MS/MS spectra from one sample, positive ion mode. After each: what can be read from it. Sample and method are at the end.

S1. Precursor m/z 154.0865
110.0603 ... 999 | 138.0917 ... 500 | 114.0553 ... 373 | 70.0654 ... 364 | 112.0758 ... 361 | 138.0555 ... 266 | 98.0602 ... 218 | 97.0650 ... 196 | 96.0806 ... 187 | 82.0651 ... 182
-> Ion formula probably C8H12NO2+. Elutes at 45 s.
Assigned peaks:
- 70.0654: C4H8N+ (C4H4O2 lost)
- 82.0651: C5H8N+ (C3H4O2 lost)
- 96.0806: C6H10N+ (C2H2O2 lost)
- 97.0650: C6H9O+ (C2H3NO lost)
- 98.0602: C5H8NO+ (C3H4O lost)
- 110.0603: C6H8NO+ (C2H4O lost)
- 112.0758: C6H10NO+ (C2H2O lost)
- 114.0553: C5H8NO2+ (C3H4 lost)
- 138.0555: C7H8NO2+ (CH4 lost)

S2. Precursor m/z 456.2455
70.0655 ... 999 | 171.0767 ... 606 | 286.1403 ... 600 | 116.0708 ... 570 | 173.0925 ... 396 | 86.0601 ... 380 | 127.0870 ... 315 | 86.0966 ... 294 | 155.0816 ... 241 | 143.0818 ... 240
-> Likely formula C20H33N5O7 ([M+H]+, ion C20H34N5O7+). Class: Polypeptides. Elutes at 125 s.
Assigned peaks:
- 70.0655: C4H8N+
- 86.0601: C4H8NO+
- 86.0966: C5H12N+
- 116.0708: C5H10NO2+
- 127.0870: C6H11N2O+
- 143.0818: C6H11N2O2+
- 155.0816: C7H11N2O2+
- 171.0767: C7H11N2O3+
- 173.0925: C7H13N2O3+
- 286.1403: C12H20N3O5+

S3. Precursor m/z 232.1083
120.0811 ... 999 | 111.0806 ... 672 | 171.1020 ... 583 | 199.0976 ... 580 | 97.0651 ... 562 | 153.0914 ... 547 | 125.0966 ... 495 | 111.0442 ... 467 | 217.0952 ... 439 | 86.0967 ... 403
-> Likely formula C12H13N3O2 ([M+H]+, ion C12H14N3O2+). A better scan would help confirm this. Elutes at 148 s.
Assigned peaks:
- 97.0651: C6H9O+
- 111.0442: C6H7O2+
- 111.0806: C7H11O+
- 120.0811: C8H10N+

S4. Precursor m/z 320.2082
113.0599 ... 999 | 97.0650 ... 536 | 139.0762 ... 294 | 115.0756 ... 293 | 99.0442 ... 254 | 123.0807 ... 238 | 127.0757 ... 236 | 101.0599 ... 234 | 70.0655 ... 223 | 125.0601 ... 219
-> Ion formula probably C15H30NO6+. Elutes at 170 s.
Assigned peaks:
- 97.0650: C6H9O+
- 99.0442: C5H7O2+
- 101.0599: C5H9O2+
- 113.0599: C6H9O2+
- 115.0756: C6H11O2+
- 125.0601: C7H9O2+
- 127.0757: C7H11O2+
- 139.0762: C8H11O2+

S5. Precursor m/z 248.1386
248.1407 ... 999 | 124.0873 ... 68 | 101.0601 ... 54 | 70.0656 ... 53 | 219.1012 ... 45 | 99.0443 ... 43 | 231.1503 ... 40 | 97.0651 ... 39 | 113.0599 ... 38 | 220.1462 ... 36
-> Low-mass fragments fit 124.0873 C6H10N3+, 113.0599 C6H9O2+, 101.0601 C5H9O2+, 99.0443 C5H7O2+, 97.0651 C6H9O+, 70.0656 C4H8N+. Possible markers: 70.0656 (proline immonium). Elutes at 188 s.

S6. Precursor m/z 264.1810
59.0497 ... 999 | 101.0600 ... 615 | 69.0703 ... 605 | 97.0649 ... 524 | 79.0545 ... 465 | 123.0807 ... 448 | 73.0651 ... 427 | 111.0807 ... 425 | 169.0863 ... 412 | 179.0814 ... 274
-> Ion formula probably C12H26NO5+. Elutes at 213 s.
Assigned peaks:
- 59.0497: C3H7O+
- 69.0703: C5H9+
- 73.0651: C4H9O+
- 79.0545: C6H7+
- 97.0649: C6H9O+
- 101.0600: C5H9O2+
- 111.0807: C7H11O+
- 169.0863: C9H13O3+ (C3H13NO2 lost)
Ranked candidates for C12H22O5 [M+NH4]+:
- CC1CCCC2(O1)OC(CCO)CC(O)C2O: 0.13
- not listed: 0.87

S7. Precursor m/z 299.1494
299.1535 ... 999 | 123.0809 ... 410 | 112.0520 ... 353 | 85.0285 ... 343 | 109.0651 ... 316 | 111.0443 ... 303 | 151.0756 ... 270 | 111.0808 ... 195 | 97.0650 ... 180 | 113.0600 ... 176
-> Candidate ion formulas, none certain: C15H23O6+ (score 0.89, explains 100%). Top candidate: [M+H]+ of C15H22O6. Assuming C15H23O6+: fragments: 151.0756 C9H11O2+, 113.0600 C6H9O2+, 111.0808 C7H11O+, 111.0443 C6H7O2+, 109.0651 C7H9O+, 97.0650 C6H9O+, 85.0285 C4H5O2+. Elutes at 249 s.

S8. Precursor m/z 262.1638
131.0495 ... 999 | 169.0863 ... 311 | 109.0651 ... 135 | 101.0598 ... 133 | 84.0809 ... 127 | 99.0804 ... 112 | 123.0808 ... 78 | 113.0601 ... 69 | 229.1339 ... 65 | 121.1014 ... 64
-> Low-mass fragments fit 121.1014 C9H13+, 113.0601 C6H9O2+, 101.0598 C5H9O2+, 99.0804 C6H11O+, 84.0809 C5H10N+. Elutes at 253 s.

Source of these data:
Species: Homo sapiens
Acquired on: Q Exactive
Preparation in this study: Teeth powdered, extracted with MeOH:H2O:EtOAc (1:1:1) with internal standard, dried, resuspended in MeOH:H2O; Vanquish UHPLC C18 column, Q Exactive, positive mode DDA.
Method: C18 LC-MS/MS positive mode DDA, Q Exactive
Material: tooth crown (enamel and dentin)
Treatment: peroxymonosulfate bleaching
Title: phase 3 300 human teeth samples
Keywords: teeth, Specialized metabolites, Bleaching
